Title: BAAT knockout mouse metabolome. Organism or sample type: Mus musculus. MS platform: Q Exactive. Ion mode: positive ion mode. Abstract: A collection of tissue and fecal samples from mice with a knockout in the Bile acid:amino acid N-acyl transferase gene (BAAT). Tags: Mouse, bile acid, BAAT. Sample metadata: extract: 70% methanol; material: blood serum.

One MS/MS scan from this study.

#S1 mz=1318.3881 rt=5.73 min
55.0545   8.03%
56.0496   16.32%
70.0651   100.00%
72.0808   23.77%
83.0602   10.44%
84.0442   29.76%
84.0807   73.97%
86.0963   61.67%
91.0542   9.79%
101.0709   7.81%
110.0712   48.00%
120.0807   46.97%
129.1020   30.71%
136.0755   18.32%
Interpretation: Low-mass fragments fit 136.0755 C8H10NO+, 129.1020 C6H13N2O+, 120.0807 C8H10N+, 110.0712 C5H8N3+, 101.0709 C4H9N2O+, 91.0542 C7H7+, 86.0963 C5H12N+, 84.0807 C5H10N+, 84.0442 C4H6NO+, 83.0602 C4H7N2+, 72.0808 C4H10N+, 70.0651 C4H8N+, 56.0496 C3H6N+, 55.0545 C4H7+. Possible markers: 136.0755 (tyrosine immonium), 120.0807 (phenylalanine immonium), 110.0712 (histidine immonium). Formula: undetermined. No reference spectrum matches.
